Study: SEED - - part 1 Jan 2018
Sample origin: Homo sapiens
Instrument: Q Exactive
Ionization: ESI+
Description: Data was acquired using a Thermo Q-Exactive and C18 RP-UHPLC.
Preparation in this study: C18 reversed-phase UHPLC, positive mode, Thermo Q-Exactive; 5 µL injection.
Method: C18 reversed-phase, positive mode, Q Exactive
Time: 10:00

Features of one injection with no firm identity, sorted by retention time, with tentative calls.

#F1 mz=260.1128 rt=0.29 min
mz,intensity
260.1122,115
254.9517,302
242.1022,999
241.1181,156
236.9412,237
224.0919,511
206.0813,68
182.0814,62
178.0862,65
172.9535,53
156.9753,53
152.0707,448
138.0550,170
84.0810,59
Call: C11H18NO6+; most likely C11H17NO6 as [M+H]+. No structure assigned. Confidence 0.86.
Assigned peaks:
84.0810 = C5H10N+
138.0550 = C7H8NO2+
152.0707 = C8H10NO2+
178.0862 = C10H12NO2+ (loss of CH6O4)
182.0814 = C9H12NO3+ (loss of C2H6O3)
206.0813 = C11H12NO3+ (loss of 3 H2O)
224.0919 = C11H14NO4+ (loss of 2 H2O)
242.1022 = C11H16NO5+ (loss of H2O)
260.1122 = C11H18NO6+ precursor

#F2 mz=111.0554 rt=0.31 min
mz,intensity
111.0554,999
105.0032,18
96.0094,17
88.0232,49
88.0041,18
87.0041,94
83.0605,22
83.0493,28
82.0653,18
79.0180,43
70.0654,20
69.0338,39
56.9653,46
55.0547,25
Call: C5H7N2O+; most likely C5H6N2O as [M+H]+. No structure assigned.

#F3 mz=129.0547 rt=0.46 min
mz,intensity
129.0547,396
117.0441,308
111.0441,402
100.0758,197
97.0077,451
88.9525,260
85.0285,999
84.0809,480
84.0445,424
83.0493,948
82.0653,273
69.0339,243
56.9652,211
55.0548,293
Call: Precursor loses H2O to 111.0441, CH2O2 to 83.0493, C2H4O2 to 69.0339, C2H2O3 to 55.0548. Fragments with one fitting formula: 111.0441 C6H7O2+, 85.0285 C4H5O2+, 84.0445 C4H6NO+, 83.0493 C5H7O+, 69.0339 C4H5O+, 55.0548 C4H7+. Commonly read as 84.0445 (glutamate or glutamine fragment), though other structures fit.

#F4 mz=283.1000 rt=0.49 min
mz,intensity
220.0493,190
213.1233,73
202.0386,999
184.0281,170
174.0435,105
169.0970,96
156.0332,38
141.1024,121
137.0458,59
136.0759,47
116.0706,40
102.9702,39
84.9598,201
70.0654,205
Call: Fragments with one fitting formula: 70.0654 C4H8N+. Commonly read as 70.0654 (proline immonium), though other structures fit.

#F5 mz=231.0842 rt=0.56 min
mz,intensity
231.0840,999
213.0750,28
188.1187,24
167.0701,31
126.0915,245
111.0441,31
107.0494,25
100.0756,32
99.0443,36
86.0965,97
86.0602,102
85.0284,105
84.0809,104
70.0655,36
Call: Fragments with one fitting formula: 126.0915 C7H12NO+, 107.0494 C7H7O+, 100.0756 C5H10NO+, 86.0602 C4H8NO+, 84.0809 C5H10N+, 70.0655 C4H8N+. Commonly read as 84.0809 (lysine or pipecolate immonium), though other structures fit.

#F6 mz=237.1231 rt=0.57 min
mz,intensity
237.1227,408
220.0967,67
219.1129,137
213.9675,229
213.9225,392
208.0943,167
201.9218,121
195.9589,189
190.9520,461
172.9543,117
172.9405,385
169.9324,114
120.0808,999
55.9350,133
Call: C12H17N2O3+; most likely C12H16N2O3 as [M+H]+. No structure assigned. Much of the strong signal is not assigned to this ion.

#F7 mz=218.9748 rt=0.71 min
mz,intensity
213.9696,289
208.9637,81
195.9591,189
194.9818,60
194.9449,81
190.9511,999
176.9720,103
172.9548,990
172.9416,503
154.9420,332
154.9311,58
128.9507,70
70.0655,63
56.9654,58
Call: Likely inorganic or metal-containing ion. Confidence 0.80.

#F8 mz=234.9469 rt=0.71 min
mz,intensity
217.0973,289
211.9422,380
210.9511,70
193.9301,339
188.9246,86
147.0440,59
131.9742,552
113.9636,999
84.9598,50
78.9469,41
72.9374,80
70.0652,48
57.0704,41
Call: Likely inorganic or metal-containing ion. Confidence 0.80.

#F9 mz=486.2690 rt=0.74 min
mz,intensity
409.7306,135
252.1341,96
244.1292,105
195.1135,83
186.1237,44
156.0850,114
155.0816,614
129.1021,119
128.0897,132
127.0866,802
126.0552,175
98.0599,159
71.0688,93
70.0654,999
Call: Fragments with one fitting formula: 155.0816 C7H11N2O2+, 129.1021 C6H13N2O+, 127.0866 C6H11N2O+, 126.0552 C6H8NO2+, 98.0599 C5H8NO+, 70.0654 C4H8N+. Commonly read as 70.0654 (proline immonium), though other structures fit.

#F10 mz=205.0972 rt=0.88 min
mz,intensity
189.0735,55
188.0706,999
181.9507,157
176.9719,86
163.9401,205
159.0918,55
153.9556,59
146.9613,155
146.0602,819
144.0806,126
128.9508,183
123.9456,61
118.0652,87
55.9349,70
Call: [M+H]+ of C11H12N2O2, probably Tryptophan, NC(Cc1c[nH]c2ccccc12)C(=O)O. Likely class: Indoles and derivatives. This scan alone may not settle the call. Confidence 0.79.
Assigned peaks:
118.0652 = C8H8N+ (loss of C3H5NO2)
144.0806 = C10H10N+ (loss of CH3NO2)
146.0602 = C9H8NO+ (loss of C2H5NO)
159.0918 = C10H11N2+ tryptophan immonium
188.0706 = C11H10NO2+ (loss of NH3)
Candidates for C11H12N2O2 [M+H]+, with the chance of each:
Tryptophan, NC(Cc1c[nH]c2ccccc12)C(=O)O (0.79)
none of these (0.21)

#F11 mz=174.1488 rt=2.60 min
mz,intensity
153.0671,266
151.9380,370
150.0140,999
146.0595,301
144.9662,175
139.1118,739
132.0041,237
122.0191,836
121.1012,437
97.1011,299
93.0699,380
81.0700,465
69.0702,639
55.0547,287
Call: Ion formula C9H20NO2+; adduct and structure open. Confidence 1.00.
Assigned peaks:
55.0547 = C4H7+
69.0702 = C5H9+
81.0700 = C6H9+ (loss of C3H11NO2)
93.0699 = C7H9+ (loss of C2H11NO2)
97.1011 = C7H13+ (loss of C2H7NO2)
121.1012 = C9H13+ (loss of 2 H2O + NH3)
139.1118 = C9H15O+ (loss of H2O + NH3)
Candidates, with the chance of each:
-Nonanolactone, CCCCCC1CCC(=O)O1 as [M+NH4]+ (0.07)
9-aminononanoic acid, NCCCCCCCCC(=O)O as [M+H]+ (0.05)
3-Methyl-4-octanolide, CCCCC1OC(=O)CC1C as [M+NH4]+ (0.04)
none of these (0.84)

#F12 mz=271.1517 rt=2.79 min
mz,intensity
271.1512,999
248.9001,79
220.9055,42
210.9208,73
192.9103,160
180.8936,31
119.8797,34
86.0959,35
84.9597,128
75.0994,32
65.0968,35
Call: Likely inorganic or metal-containing ion. This scan alone may not settle the call. Confidence 0.78.

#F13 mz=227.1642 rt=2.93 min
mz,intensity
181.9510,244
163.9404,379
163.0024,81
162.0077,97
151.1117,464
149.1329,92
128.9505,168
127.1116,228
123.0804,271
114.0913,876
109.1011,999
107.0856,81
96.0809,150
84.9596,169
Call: C13H23O3+; most likely C13H22O3 as [M+H]+. No structure assigned. Much of the strong signal is not assigned to this ion.

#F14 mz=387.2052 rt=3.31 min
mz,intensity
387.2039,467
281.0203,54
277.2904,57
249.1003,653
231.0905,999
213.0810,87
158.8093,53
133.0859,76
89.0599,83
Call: Fragments with one fitting formula: 133.0859 C6H13O3+, 89.0599 C4H9O2+.

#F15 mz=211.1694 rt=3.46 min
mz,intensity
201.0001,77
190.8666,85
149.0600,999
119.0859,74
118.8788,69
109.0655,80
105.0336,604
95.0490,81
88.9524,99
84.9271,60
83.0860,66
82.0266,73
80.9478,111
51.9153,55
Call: Ion formula C13H23O2+; adduct and structure open. This scan alone may not settle the call. Much of the strong signal is not assigned to this ion.

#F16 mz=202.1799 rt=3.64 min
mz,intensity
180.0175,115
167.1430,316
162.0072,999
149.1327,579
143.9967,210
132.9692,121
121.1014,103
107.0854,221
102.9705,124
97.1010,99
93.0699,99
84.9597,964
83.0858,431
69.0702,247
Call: C11H24NO2+; most likely C11H20O2 as [M+NH4]+. No structure assigned. Much of the strong signal is not assigned to this ion.

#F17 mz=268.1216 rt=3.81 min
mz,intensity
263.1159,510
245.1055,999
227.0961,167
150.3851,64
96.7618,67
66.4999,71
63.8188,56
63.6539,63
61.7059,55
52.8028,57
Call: Likely metal adduct ion. Confidence 0.55.

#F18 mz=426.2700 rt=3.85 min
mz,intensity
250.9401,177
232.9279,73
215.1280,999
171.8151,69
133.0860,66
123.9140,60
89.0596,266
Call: Fragments with one fitting formula: 133.0860 C6H13O3+, 89.0596 C4H9O2+. Commonly read as 89.0596 (polyethylene glycol unit), though other structures fit. Candidate ion formulas, none certain: C19H40NO9+ 0.19.

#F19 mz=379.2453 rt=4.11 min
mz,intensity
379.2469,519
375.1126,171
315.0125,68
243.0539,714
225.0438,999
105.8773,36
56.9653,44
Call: Likely siloxane background ion. Confidence 0.95.

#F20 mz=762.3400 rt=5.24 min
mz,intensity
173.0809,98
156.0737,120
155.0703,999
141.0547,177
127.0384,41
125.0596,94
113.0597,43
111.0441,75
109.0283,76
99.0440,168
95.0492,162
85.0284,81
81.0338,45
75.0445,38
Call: Fragments with one fitting formula: 155.0703 C8H11O3+, 141.0547 C7H9O3+, 125.0596 C7H9O2+, 111.0441 C6H7O2+, 109.0283 C6H5O2+, 99.0440 C5H7O2+, 95.0492 C6H7O+, 85.0284 C4H5O2+.

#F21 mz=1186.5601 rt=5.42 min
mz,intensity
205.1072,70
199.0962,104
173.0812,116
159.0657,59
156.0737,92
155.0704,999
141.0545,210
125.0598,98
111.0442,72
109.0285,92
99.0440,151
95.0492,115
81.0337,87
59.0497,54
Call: Fragments with one fitting formula: 155.0704 C8H11O3+, 141.0545 C7H9O3+, 125.0598 C7H9O2+, 111.0442 C6H7O2+, 109.0285 C6H5O2+, 99.0440 C5H7O2+, 95.0492 C6H7O+, 81.0337 C5H5O+, 59.0497 C3H7O+.

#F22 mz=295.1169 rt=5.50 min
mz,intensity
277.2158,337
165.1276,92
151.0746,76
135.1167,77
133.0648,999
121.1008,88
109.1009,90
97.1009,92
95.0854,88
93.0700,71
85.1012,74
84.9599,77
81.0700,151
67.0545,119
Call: Precursor loses C6H10O5 to 133.0648. Fragments with one fitting formula: 165.1276 C11H17O+, 135.1167 C10H15+, 121.1008 C9H13+, 109.1009 C8H13+, 97.1009 C7H13+, 95.0854 C7H11+, 93.0700 C7H9+, 85.1012 C6H13+, 81.0700 C6H9+, 67.0545 C5H7+.

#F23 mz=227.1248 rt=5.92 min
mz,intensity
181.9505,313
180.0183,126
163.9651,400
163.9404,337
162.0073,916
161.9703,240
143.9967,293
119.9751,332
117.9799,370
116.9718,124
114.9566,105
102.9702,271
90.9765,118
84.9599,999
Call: Not annotated.

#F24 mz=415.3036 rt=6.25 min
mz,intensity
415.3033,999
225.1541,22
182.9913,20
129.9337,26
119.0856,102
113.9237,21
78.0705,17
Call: Best ion formula, uncertain: C21H44NaO6+. Another ion of the same compound would help confirm this.

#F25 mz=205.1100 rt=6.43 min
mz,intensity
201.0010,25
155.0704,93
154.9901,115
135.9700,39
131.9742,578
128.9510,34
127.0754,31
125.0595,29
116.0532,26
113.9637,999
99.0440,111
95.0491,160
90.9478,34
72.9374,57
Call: No annotation.

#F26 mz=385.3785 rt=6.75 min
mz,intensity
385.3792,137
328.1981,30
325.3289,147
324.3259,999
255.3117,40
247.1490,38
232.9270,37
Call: Best ion formula, uncertain: C23H49N2O2+. Confidence 0.83.
Assigned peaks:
324.3259 = C21H42NO+ (loss of C2H7NO)
385.3792 = C23H49N2O2+ precursor
Candidates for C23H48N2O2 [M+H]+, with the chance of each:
N,N-dimethyl-3-(octadecanoylamino)propan-1-amine oxide, CCCCCCCCCCCCCCCCCC(=O)NCCC[N+](C)(C)[O-] (0.16)
CC(C)CCCCCCCCCCCCCCC(=O)NCCC[N+](C)(C)[O-] (0.09)
N-[3-(2-hydroxyethylamino)propyl]octadecanamide, CCCCCCCCCCCCCCCCCC(=O)NCCCNCCO (0.06)
N-[2-(2-hydroxyethylamino)ethyl]nonadecanamide, CCCCCCCCCCCCCCCCCCC(=O)NCCNCCO (0.05)
none of these (0.64)

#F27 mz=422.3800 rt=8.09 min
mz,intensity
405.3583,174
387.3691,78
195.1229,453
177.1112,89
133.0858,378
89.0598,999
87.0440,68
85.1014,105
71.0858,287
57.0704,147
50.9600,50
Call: Fragments with one fitting formula: 89.0598 C4H9O2+, 87.0440 C4H7O2+, 85.1014 C6H13+, 71.0858 C5H11+, 57.0704 C4H9+. Commonly read as 89.0598 (polyethylene glycol unit), though other structures fit.

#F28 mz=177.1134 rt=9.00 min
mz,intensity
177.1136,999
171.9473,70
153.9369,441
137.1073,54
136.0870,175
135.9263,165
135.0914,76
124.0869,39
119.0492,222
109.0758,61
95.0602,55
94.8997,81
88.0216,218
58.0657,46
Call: Ion formula C9H13N4+; adduct and structure open. Another ion of the same compound would help confirm this.

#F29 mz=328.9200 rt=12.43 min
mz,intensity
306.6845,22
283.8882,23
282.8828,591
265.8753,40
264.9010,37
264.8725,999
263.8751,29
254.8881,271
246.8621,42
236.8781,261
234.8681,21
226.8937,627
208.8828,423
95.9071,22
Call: Likely inorganic or metal-containing ion. Confidence 0.80.
